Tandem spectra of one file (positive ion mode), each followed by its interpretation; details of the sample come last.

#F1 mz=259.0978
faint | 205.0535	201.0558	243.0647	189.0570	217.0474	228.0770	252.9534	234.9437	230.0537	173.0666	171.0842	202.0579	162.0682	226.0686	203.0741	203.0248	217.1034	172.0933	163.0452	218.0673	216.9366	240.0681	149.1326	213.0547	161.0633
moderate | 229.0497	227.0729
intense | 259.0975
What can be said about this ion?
Ion C15H15O4+, likely [M+H]+ of C15H14O4; structure open. A better scan would help confirm this. Eluted at 209 s.
Peaks: 189.0570: C11H9O3+ | 201.0558: C12H9O3+ | 213.0547: C13H9O3+ | 227.0729: C14H11O3+ | 229.0497: C13H9O4+ | 243.0647: C14H11O4+ | 259.0975: C15H15O4+ (precursor)
Structure candidates for C15H14O4 [M+H]+, most likely first: 0.09 Xanthoxyletin, COc1c2c(cc3oc(=O)ccc13)OC(C)(C)C=C2 | 0.07 5-Methoxyseselin, COc1cc2c(c3oc(=O)ccc13)C=CC(C)(C)O2 | 0.04 Alloxanthoxyletin, COc1cc2oc(=O)ccc2c2c1C=CC(C)(C)O2 | 0.04 Luvangetin, COc1c2c(cc3ccc(=O)oc13)C=CC(C)(C)O2 | 0.76 not listed

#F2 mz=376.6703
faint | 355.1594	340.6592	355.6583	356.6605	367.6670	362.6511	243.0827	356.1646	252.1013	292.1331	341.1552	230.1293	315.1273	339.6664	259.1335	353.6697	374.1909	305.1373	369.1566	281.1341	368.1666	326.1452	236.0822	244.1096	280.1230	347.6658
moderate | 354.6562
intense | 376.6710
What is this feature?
Likely inorganic or metal-containing ion. A better scan would help confirm this. Eluted at 217 s.

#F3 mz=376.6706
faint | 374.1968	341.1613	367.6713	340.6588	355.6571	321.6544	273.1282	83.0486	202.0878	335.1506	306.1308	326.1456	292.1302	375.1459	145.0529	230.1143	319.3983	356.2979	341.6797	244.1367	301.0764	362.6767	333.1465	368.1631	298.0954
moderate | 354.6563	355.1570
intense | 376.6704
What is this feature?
Likely inorganic or metal-containing ion. A better scan would help confirm this. Eluted at 216 s.

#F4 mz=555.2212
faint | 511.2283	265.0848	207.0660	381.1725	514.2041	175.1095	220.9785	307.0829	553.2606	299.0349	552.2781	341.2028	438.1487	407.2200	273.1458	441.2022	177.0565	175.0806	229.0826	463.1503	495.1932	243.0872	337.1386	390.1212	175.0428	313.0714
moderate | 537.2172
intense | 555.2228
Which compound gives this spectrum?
Tentative composition C28H36NaO10+. A better scan would help confirm this. Eluted at 212 s.
Peaks: 175.1095: C10H16NaO+ | 177.0565: C10H9O3+ | 207.0660: C11H11O4+ | 229.0826: C12H14NaO3+ | 273.1458: C15H22NaO3+ | 511.2283: C27H36NaO8+ | 555.2228: C28H36NaO10+ (precursor)

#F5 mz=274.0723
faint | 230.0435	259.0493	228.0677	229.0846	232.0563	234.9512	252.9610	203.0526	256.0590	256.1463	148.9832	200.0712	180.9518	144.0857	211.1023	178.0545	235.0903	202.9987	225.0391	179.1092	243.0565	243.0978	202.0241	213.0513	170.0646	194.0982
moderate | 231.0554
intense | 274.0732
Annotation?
Tentative composition C14H12NO5+. Eluted at 217 s.
Peaks: 200.0712: C12H10NO2+ | 228.0677: C13H10NO3+ | 274.0732: C14H12NO5+ (precursor)
Structure candidates for C14H11NO5 [M+H]+, most likely first: 0.06 COc1ccc2c3oc(=O)cc(O)c3c(=O)n(C)c2c1 | 0.04 COc1cc(O)cc2[nH]c3ccc(O)c(O)c3c(=O)c12 (in silico) | 0.90 not listed

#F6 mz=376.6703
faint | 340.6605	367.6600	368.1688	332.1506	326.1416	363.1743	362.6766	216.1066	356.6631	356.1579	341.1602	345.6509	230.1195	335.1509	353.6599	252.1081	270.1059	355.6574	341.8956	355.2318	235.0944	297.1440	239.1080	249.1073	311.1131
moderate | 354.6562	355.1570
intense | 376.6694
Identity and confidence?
Likely inorganic or metal-containing ion. A better scan would help confirm this. Eluted at 218 s.

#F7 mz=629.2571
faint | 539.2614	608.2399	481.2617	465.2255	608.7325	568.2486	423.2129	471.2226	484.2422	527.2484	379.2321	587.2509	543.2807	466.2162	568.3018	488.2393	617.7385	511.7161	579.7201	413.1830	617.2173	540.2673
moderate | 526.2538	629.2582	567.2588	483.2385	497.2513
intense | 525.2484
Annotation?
Ion C31H42NaO12+, likely [M+Na]+ of C31H42O12; structure open. Eluted at 227 s.
Peaks: 423.2129: C24H32NaO5+ | 567.2588: C30H40NaO9+ | 629.2582: C31H42NaO12+ (precursor)

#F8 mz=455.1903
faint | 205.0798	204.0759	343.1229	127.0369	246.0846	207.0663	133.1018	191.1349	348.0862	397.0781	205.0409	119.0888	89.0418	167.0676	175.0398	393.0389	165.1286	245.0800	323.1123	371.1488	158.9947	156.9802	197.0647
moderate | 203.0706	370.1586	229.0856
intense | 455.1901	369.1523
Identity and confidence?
Ion C20H32NaO10+, likely [M+Na]+ of C20H32O10; structure open. A better scan would help confirm this. Eluted at 191 s.
Peaks: 127.0369: C4H8NaO3+ | 133.1018: C10H13+ | 165.1286: C11H17O+ | 167.0676: C7H12NaO3+ | 175.0398: C10H7O3+ | 197.0647: C6H13O7+ | 207.0663: C11H11O4+ | 323.1123: C14H20NaO7+ | 369.1523: C16H26NaO8+ | 455.1901: C20H32NaO10+ (precursor)

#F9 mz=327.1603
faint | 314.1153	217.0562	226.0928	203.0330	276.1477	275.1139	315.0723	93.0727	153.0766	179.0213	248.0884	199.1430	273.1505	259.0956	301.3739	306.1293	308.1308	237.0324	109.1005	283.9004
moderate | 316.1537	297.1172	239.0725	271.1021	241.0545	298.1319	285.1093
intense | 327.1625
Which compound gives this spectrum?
Ion formula C20H23O4+; adduct and structure open. A better scan would help confirm this. Eluted at 209 s.

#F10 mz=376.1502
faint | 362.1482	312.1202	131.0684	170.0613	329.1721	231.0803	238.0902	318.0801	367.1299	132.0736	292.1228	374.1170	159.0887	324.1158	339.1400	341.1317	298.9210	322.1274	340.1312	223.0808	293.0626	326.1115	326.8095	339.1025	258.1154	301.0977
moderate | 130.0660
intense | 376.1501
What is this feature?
Tentative composition C22H22N3OS+. A better scan would help confirm this. Eluted at 236 s.
Peaks: 130.0660: C9H8N+ | 170.0613: C11H8NO+ | 231.0803: C17H11O+ | 312.1202: C17H18N3OS+ | 322.1274: C20H20NOS+ | 324.1158: C18H18N3OS+ | 376.1501: C22H22N3OS+ (precursor)

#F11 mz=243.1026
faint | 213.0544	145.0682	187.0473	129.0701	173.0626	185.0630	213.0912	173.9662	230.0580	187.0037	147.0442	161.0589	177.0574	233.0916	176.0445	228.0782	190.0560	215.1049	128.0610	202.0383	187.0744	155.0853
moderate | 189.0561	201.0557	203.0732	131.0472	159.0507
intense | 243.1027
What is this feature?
Ion formula C15H15O3+; adduct and structure open. Eluted at 235 s.

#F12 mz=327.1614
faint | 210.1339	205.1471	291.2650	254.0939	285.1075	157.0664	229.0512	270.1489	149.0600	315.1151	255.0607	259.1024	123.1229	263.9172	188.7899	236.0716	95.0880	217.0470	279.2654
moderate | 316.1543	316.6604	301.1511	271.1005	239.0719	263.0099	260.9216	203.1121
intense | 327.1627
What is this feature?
Ion formula C20H23O4+; adduct and structure open. A better scan would help confirm this. Some main peaks are unassigned, so the spectrum may be mixed. Eluted at 207 s.

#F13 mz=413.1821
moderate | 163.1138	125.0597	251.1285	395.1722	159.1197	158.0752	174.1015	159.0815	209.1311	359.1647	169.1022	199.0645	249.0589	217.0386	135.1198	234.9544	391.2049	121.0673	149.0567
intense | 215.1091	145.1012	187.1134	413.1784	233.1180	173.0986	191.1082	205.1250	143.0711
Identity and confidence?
Tentative composition C20H29O9+. Eluted at 211 s.
Peaks: 125.0597: C7H9O2+ | 143.0711: C7H11O3+ | 145.1012: C11H13+ | 159.0815: C11H11O+ | 163.1138: C11H15O+ | 169.1022: C13H13+ | 187.1134: C13H15O+ | 191.1082: C12H15O2+ | 205.1250: C13H17O2+ | 215.1091: C14H15O2+ | 233.1180: C14H17O3+ | 251.1285: C14H19O4+ | 395.1722: C20H27O8+ | 413.1784: C20H29O9+ (precursor)

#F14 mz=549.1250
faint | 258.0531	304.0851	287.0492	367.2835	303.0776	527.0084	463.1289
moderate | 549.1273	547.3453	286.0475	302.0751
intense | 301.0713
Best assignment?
Tentatively Luteolin 4'-methyl ether 7-(6''-malonylglucoside), COc1ccc(-c2cc(=O)c3c(O)cc(OC4OC(COC(=O)CC(=O)O)C(O)C(O)C4O)cc3o2)cc1O or a related isomer (C25H24O14, [M+H]+). Class: Flavonoids. Eluted at 198 s.
Peaks: 301.0713: C16H13O6+ | 549.1273: C25H25O14+ (precursor)
Structure candidates, most likely first: 0.17 Luteolin 4'-methyl ether 7-(6''-malonylglucoside), COc1ccc(-c2cc(=O)c3c(O)cc(OC4OC(COC(=O)CC(=O)O)C(O)C(O)C4O)cc3o2)cc1O as [M+H]+ | 0.06 Chrysoeriol 7-O-(6''-malonyl-glucoside), COc1cc(-c2cc(=O)c3c(O)cc(OC4OC(COC(=O)CC(=O)O)C(O)C(O)C4O)cc3o2)ccc1O as [M+H]+ | 0.05 Peonidin 3-(6''-malonyl-glucoside), COc1cc(-c2[o+]c3cc(O)cc(O)c3cc2OC2OC(COC(=O)CC(=O)O)C(O)C(O)C2O)ccc1O as [M]+ | 0.72 not listed

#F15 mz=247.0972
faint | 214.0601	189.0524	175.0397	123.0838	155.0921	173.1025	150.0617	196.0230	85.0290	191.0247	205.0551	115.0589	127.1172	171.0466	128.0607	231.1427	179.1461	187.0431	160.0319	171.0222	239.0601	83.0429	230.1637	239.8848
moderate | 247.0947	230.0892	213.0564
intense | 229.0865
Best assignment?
Ion C14H15O4+, likely [M+H]+ of C14H14O4; structure open. A better scan would help confirm this. Eluted at 193 s.
Peaks: 175.0397: C10H7O3+ | 213.0564: C13H9O3+ | 229.0865: C14H13O3+ | 247.0947: C14H15O4+ (precursor)
Structure candidates, most likely first: 0.08 Marmesin, CC(C)(O)C1Cc2cc3ccc(=O)oc3cc2O1 as [M+H]+ | 0.07 Aegelinol, CC1(C)Oc2cc3oc(=O)ccc3cc2CC1O as [M+H]+ | 0.04 Peusedanol, CC(C)(O)C(O)Cc1cc2ccc(=O)oc2cc1O as [M+H-H2O]+ | 0.81 not listed

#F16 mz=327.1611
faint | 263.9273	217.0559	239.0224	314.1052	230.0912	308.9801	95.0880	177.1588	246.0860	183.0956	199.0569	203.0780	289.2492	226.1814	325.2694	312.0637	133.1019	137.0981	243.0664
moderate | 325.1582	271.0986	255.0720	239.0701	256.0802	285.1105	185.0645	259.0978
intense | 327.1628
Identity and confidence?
Ion formula C20H23O4+; adduct and structure open. A better scan would help confirm this. Eluted at 202 s.

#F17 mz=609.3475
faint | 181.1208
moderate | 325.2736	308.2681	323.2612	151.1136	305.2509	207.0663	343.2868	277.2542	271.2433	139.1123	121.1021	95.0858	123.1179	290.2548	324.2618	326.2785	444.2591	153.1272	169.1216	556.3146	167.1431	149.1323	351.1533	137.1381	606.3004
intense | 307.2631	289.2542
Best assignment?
Tentative composition C29H53O13+. Another ion of the same compound would help confirm this. Eluted at 216 s.
Peaks: 95.0858: C7H11+ | 121.1021: C9H13+ | 123.1179: C9H15+ | 139.1123: C9H15O+ | 149.1323: C11H17+ | 151.1136: C10H15O+ | 153.1272: C10H17O+ | 167.1431: C11H19O+ | 169.1216: C10H17O2+ | 207.0663: C11H11O4+ | 271.2433: C20H31+ | 277.2542: C19H33O+ | 289.2542: C20H33O+ | 305.2509: C20H33O2+ | 307.2631: C20H35O2+ | 323.2612: C20H35O3+ | 325.2736: C20H37O3+ | 343.2868: C20H39O4+

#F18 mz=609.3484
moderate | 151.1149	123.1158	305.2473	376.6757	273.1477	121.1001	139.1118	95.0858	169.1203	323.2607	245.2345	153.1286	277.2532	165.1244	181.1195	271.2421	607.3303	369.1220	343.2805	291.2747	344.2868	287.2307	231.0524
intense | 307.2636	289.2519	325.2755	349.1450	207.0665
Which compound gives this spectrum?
Tentative composition C29H53O13+. Another ion of the same compound would help confirm this. Eluted at 217 s.
Peaks: 95.0858: C7H11+ | 139.1118: C9H15O+ | 153.1286: C10H17O+ | 207.0665: C11H11O4+ | 231.0524: C9H11O7+ | 271.2421: C20H31+ | 273.1477: C17H21O3+ | 277.2532: C19H33O+ | 289.2519: C20H33O+ | 305.2473: C20H33O2+ | 307.2636: C20H35O2+ | 323.2607: C20H35O3+ | 325.2755: C20H37O3+

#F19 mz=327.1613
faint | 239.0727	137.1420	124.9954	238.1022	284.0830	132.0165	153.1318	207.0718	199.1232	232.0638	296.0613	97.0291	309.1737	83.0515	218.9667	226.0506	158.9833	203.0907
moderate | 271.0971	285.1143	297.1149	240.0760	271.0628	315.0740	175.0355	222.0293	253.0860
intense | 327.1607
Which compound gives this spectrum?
Ion formula C20H23O4+; adduct and structure open. A better scan would help confirm this. Eluted at 197 s.

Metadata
Species: Citrus sinensis
MS platform: maXis 4G
Preparation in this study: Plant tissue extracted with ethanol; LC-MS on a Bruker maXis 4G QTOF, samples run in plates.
Health: Survivor
Genotype: rootstock: Swingle
Material: Leaf
Hlb disease rating: 1
Strain: Hamlin
Dataset: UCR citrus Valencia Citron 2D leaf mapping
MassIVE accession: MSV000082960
